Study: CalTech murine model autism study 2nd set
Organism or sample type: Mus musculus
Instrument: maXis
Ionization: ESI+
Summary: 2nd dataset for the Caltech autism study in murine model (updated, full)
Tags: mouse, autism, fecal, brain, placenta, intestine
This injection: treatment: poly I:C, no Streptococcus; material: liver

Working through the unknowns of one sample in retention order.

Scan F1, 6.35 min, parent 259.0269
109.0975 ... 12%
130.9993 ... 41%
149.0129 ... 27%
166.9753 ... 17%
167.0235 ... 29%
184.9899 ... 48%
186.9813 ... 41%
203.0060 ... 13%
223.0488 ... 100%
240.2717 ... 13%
No formula scored well. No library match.

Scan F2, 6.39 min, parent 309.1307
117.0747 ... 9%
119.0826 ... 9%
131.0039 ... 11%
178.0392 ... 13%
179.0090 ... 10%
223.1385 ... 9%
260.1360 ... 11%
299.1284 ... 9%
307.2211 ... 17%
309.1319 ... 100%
No formula scored well. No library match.

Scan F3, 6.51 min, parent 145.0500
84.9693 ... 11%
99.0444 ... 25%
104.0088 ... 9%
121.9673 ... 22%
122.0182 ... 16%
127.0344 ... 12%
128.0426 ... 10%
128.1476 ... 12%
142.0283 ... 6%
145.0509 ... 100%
Composition C6H9O4+; not identified further.

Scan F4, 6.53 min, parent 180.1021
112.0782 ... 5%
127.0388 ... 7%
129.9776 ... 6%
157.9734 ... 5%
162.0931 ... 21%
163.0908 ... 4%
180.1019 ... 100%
Best ion formula, uncertain: C10H14NO2+.

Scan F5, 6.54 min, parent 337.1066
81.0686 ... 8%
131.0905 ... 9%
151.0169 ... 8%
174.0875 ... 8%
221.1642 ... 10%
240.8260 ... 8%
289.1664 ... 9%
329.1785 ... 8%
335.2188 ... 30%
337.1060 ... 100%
No formula scored well. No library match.

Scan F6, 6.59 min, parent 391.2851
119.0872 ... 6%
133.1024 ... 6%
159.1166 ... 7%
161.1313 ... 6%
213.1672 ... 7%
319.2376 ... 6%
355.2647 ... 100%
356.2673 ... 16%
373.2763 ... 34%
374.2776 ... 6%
Likely cholic acid, CC(CCC(=O)O)C1CCC2C3C(O)CC4CC(O)CCC4(C)C3CC(O)C12C or a close isomer (C24H40O5, [M+H-H2O]+). Likely class: Steroids and steroid derivatives. Confidence 0.75.
Ranked candidates: cholic acid, CC(CCC(=O)O)C1CCC2C3C(O)CC4CC(O)CCC4(C)C3CC(O)C12C as [M+H-H2O]+ 0.23; CC(CCC(=O)O)C1CCC2C3CCC4CC(O)CCC4(C)C34OC4CC12C as [M+H]+ 0.04; 3beta-Hydroxy-11-oxo-5beta-cholan-24-oic Acid, CC(CCC(=O)O)C1CCC2C3CCC4CC(O)CCC4(C)C3C(=O)CC12C as [M+H]+ 0.04; CC(CCC(=O)O)C1CCC2C3C(O)CC4CC(O)CCC4(C)C3C(O)CC12C as [M+H-H2O]+ 0.04; 3alpha,12alpha,15alpha-Trihydroxy-5beta-cholan-24-oic Acid, CC(CCC(=O)O)C1CC(O)C2C3CCC4CC(O)CCC4(C)C3CC(O)C12C as [M+H-H2O]+ 0.04; other 0.61
Peaks: 133.1024 C10H13+; 159.1166 C12H15+; 355.2647 C24H35O2+ loss of 2 H2O; 373.2763 C24H37O3+ loss of H2O

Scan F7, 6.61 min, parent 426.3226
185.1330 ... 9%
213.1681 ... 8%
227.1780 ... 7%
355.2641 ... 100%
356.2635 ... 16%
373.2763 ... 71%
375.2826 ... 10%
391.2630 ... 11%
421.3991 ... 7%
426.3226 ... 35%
Likely cholic acid, CC(CCC(=O)O)C1CCC2C3C(O)CC4CC(O)CCC4(C)C3CC(O)C12C or a close isomer (C24H40O5, [M+NH4]+). Likely class: Steroids and steroid derivatives. Confidence 0.78.
Ranked candidates for C24H40O5 [M+NH4]+: cholic acid, CC(CCC(=O)O)C1CCC2C3C(O)CC4CC(O)CCC4(C)C3CC(O)C12C 0.10; 1,3,12-Trihydroxycholan-24-oic acid, CC(CCC(=O)O)C1CCC2C3CCC4CC(O)CC(O)C4(C)C3CC(O)C12C 0.07; 1beta,3alpha,7alpha-Trihydroxy-5beta-cholan-24-oic Acid, CC(CCC(=O)O)C1CCC2C3C(O)CC4CC(O)CC(O)C4(C)C3CCC12C 0.06; avicholic acid, CC(CCC(=O)O)C1C(O)CC2C3C(O)CC4CC(O)CCC4(C)C3CCC21C 0.05; CC(CCC(=O)O)C1CC(O)C2C3CCC4CC(O)CCC4(C)C3C(O)CC12C 0.04; other 0.68
Peaks: 185.1330 C14H17+; 355.2641 C24H35O2+ loss of H9NO3; 373.2763 C24H37O3+ loss of 2 H2O + NH3; 426.3226 C24H44NO5+ precursor

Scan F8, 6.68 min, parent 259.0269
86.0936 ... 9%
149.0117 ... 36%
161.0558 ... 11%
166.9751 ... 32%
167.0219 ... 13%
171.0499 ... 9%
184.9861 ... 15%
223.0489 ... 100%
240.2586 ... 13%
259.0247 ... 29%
No formula scored well. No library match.

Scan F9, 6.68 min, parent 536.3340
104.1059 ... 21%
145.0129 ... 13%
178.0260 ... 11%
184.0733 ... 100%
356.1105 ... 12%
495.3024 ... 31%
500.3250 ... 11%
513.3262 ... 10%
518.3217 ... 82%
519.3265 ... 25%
Composition C26H51NO8P+; not identified further. This scan alone may not settle the call.

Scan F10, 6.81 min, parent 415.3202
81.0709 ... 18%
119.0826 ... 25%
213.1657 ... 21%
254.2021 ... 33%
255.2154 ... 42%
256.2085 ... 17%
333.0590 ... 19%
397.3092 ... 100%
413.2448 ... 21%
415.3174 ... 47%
Best ion formula, uncertain: C27H43O3+. Some main peaks are unassigned, so the spectrum may be mixed.

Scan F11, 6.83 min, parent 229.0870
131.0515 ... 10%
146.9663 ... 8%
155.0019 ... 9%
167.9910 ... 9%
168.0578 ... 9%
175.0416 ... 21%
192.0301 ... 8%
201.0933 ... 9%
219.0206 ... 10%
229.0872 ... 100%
Best ion formula, uncertain: C14H13O3+. This spectrum alone may not be enough to confirm it.

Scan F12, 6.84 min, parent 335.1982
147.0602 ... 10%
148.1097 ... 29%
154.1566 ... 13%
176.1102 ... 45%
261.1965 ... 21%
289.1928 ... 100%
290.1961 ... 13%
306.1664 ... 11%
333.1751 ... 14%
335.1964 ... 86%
C18H27N2O4+; most likely C18H26N2O4 as [M+H]+. No structure assigned. Confidence 0.71.
Peaks: 261.1965 C16H25N2O+ loss of C2H2O3; 289.1928 C17H25N2O2+ loss of CH2O2; 335.1964 C18H27N2O4+ precursor

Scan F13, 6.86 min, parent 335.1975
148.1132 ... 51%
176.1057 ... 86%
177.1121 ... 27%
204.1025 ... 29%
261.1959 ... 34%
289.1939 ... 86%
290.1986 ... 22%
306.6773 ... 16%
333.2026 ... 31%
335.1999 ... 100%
Mass differences fit C2H2O3 to 261.1959. Ranked ion formulas (unconfirmed): C18H27N2O4+ (score 0.78, explains 46%). The first would be C18H26N2O4 as [M+H]+. Under C18H27N2O4+: peaks explained: 261.1959 C16H25N2O+, 204.1025 C12H14NO2+, 148.1132 C10H14N+. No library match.

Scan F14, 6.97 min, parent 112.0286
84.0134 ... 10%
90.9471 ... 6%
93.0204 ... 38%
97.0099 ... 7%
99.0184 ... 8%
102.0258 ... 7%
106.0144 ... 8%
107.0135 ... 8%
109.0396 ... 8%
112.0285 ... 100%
No formula scored well. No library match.

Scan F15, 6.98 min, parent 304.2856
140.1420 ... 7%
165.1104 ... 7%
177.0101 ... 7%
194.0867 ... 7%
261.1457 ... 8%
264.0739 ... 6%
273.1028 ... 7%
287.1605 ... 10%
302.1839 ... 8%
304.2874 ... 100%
Best ion formula, uncertain: C17H38NO3+. This scan alone may not settle the call.
